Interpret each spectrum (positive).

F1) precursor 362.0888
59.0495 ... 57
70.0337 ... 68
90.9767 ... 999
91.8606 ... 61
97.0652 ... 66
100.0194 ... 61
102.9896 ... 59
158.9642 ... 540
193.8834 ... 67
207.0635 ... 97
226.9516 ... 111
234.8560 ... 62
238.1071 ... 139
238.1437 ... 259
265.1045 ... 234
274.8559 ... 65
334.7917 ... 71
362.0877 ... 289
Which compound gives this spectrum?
Best ion formula, uncertain: C12H21NNaO8S+. A better scan would help confirm this. Some main peaks are unassigned, so the spectrum may be mixed. Eluted at 3.4 min.

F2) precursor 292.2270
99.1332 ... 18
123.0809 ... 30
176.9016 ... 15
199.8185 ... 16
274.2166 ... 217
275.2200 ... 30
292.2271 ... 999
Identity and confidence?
Ion C18H30NO2+, likely [M+H]+ of C18H29NO2; structure open. A better scan would help confirm this. Eluted at 3.5 min.

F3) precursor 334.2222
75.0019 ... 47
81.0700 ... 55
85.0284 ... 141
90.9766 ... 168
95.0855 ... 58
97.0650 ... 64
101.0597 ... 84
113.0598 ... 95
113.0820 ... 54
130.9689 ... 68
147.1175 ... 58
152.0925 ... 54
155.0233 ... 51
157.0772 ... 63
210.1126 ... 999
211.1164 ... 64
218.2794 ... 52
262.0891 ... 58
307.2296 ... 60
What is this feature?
Best ion formula, uncertain: C16H32NO6+. This ion alone may not settle the call. Some main peaks are unassigned, so the spectrum may be mixed. Eluted at 3.5 min.

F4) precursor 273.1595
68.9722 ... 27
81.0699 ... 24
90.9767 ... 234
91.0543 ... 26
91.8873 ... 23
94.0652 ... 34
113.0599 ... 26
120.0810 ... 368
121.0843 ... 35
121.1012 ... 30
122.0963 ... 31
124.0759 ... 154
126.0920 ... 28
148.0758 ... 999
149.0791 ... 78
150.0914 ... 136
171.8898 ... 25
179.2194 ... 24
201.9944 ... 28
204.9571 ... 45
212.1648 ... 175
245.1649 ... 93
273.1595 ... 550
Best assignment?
Best ion formula, uncertain: C16H21N2O2+. This ion alone may not settle the call. Eluted at 3.6 min.

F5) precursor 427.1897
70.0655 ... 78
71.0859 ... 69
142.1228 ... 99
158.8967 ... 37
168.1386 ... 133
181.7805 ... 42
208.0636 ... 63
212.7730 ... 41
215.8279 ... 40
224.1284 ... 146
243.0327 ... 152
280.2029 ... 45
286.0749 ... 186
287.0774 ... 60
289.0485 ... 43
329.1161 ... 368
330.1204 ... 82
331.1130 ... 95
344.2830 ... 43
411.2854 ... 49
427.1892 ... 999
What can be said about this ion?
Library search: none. Tentative formulas, best first: C23H28ClN4O2+ (70% of fragment height); C20H31N2O6S+ (64% of fragment height). If right, neutral C23H27ClN4O2, [M+H]+. Small ions: 168.1386 C10H18NO+, 142.1228 C8H16NO+, 70.0655 C4H8N+. Commonly read as 70.0655 (proline immonium), though other structures fit. Eluted at 3.6 min.

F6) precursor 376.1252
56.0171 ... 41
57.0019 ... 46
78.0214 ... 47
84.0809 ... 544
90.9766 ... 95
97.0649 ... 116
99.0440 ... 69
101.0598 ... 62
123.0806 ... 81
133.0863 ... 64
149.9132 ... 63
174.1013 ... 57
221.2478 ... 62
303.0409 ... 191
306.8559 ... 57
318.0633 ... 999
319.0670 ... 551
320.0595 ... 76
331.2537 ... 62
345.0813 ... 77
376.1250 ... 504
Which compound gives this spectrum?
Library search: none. No confident formula. Small ions: 123.0806 C8H11O+, 97.0649 C6H9O+, 84.0809 C5H10N+. Commonly read as 84.0809 (lysine or pipecolate immonium), though other structures fit. Eluted at 3.6 min.

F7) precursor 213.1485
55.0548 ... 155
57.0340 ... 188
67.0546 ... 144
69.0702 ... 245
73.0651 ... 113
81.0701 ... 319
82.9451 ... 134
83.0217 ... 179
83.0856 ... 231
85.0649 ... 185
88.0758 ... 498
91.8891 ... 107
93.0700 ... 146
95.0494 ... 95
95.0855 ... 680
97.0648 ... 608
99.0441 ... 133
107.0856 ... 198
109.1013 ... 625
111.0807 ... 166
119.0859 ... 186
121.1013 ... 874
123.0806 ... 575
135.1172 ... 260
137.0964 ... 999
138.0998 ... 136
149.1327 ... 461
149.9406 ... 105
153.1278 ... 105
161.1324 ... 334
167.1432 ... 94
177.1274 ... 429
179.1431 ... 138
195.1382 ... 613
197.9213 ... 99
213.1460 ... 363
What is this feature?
Ion C12H21O3+, likely [M+H]+ of C12H20O3; structure open. Eluted at 3.6 min.

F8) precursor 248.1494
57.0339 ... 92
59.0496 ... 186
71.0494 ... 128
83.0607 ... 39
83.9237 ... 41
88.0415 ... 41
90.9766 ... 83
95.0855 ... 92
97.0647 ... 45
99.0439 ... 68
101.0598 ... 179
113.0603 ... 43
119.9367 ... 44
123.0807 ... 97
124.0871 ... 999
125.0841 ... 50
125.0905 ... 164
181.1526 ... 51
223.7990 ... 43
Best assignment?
Best ion formula, uncertain: C11H22NO5+. This spectrum alone may not be enough to confirm it. Eluted at 3.7 min.

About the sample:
Organism: Homo sapiens
Acquired on: Q Exactive
This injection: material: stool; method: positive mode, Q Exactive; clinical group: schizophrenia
Dataset: Schizophrenia and aging study
MassIVE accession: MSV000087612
